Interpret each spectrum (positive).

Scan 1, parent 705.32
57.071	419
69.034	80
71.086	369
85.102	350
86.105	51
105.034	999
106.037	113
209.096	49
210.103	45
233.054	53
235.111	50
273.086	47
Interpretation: Fragments with one fitting formula: 85.102 C6H13+, 69.034 C4H5O+. No formula scored well. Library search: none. Retention time: 415 s.

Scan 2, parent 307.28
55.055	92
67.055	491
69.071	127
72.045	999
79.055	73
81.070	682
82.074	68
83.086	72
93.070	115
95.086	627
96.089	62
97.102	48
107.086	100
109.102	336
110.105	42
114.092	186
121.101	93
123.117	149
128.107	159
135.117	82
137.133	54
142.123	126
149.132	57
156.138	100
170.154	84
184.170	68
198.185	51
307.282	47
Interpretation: Fragments with one fitting formula: 107.086 C8H11+, 95.086 C7H11+, 93.070 C7H9+, 83.086 C6H11+, 81.070 C6H9+, 79.055 C6H7+, 72.045 C3H6NO+, 69.071 C5H9+, 67.055 C5H7+. No formula scored well. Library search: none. Retention time: 422 s.

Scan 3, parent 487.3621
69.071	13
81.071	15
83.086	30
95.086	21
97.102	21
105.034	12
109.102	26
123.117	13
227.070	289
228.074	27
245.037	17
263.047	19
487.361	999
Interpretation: Fragments with one fitting formula: 109.102 C8H13+, 97.102 C7H13+, 95.086 C7H11+, 83.086 C6H11+, 81.071 C6H9+. No formula scored well. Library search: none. Retention time: 423 s.

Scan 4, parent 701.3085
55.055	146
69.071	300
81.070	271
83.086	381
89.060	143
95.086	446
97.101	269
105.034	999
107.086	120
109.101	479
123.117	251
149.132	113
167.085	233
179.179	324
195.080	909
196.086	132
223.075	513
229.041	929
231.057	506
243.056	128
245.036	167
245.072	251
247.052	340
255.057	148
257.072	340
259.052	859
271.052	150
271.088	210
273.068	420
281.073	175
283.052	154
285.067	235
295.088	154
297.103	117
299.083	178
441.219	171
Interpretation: Fragments with one fitting formula: 149.132 C11H17+, 123.117 C9H15+, 109.101 C8H13+, 107.086 C8H11+, 97.101 C7H13+, 95.086 C7H11+, 89.060 C4H9O2+, 83.086 C6H11+, 81.070 C6H9+, 69.071 C5H9+, 55.055 C4H7+. No formula scored well. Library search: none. Retention time: 423 s.

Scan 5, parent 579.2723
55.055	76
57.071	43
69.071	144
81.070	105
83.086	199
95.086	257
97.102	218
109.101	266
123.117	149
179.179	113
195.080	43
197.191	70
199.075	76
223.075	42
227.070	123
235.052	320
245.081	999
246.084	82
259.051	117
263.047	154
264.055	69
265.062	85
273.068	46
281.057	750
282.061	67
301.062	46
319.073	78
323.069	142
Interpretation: Fragments with one fitting formula: 123.117 C9H15+, 109.101 C8H13+, 97.102 C7H13+, 95.086 C7H11+, 83.086 C6H11+, 81.070 C6H9+, 69.071 C5H9+, 55.055 C4H7+. No formula scored well. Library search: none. Retention time: 424 s.

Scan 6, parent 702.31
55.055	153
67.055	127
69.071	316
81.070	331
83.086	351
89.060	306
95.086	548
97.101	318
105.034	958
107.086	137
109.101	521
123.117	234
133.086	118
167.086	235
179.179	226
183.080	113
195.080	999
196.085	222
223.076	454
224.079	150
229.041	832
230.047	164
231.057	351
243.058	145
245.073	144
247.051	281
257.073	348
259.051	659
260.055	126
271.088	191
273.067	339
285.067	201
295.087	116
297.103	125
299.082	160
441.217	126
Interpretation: Fragments with one fitting formula: 133.086 C6H13O3+, 123.117 C9H15+, 109.101 C8H13+, 107.086 C8H11+, 97.101 C7H13+, 95.086 C7H11+, 89.060 C4H9O2+, 83.086 C6H11+, 81.070 C6H9+, 69.071 C5H9+, 67.055 C5H7+, 55.055 C4H7+. Often a marker: 89.060 (polyethylene glycol unit); isomers are possible. No formula scored well. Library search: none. Retention time: 424 s.

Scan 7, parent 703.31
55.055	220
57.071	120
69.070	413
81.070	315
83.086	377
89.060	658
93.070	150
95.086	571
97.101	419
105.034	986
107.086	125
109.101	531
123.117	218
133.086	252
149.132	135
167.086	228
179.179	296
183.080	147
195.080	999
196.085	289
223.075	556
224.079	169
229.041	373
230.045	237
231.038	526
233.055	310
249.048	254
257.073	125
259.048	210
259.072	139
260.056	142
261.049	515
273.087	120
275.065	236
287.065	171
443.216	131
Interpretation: Fragments with one fitting formula: 149.132 C11H17+, 133.086 C6H13O3+, 123.117 C9H15+, 109.101 C8H13+, 107.086 C8H11+, 97.101 C7H13+, 95.086 C7H11+, 93.070 C7H9+, 89.060 C4H9O2+, 83.086 C6H11+, 81.070 C6H9+, 69.070 C5H9+, 57.071 C4H9+. Often a marker: 133.086 (polyethylene glycol unit), 89.060 (polyethylene glycol unit); isomers are possible. No formula scored well. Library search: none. Retention time: 424 s.

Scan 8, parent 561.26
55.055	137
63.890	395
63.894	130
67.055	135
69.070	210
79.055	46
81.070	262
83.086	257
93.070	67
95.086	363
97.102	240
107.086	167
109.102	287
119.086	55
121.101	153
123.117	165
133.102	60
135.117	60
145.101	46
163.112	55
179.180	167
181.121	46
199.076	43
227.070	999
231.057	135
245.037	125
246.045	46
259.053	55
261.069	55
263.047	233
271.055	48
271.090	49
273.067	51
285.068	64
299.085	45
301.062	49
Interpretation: Fragments with one fitting formula: 135.117 C10H15+, 133.102 C10H13+, 123.117 C9H15+, 121.101 C9H13+, 119.086 C9H11+, 109.102 C8H13+, 107.086 C8H11+, 97.102 C7H13+, 95.086 C7H11+, 93.070 C7H9+, 83.086 C6H11+, 81.070 C6H9+, 69.070 C5H9+, 67.055 C5H7+. No formula scored well. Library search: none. Retention time: 424 s.

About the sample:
Organism: Euphorbiaceae
Acquired on: Q-Exactive Plus
Study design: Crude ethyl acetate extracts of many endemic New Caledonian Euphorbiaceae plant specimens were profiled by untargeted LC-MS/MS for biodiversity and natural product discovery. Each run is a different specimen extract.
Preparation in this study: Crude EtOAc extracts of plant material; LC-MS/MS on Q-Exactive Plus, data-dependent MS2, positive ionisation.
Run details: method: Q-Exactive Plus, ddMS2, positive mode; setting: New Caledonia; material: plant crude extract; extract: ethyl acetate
Title: New Caledonian Euphorbiaceae part2
